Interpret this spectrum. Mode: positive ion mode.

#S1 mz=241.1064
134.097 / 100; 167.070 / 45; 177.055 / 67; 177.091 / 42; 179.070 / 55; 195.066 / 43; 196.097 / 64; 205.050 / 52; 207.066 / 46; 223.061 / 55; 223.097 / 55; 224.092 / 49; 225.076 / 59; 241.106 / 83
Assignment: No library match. No formula scored well. Precursor loses H2O to 223.097, CH2O2 + H2O to 177.091. Fragments with one fitting formula: 134.097 C9H12N+. RT 1.6 min.

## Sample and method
Organism: Homo sapiens
Acquired on: Q Exactive
Preparation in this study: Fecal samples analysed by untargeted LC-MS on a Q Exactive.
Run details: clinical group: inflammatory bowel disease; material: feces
Data set: IBD Stool Samples Metabolomics
MassIVE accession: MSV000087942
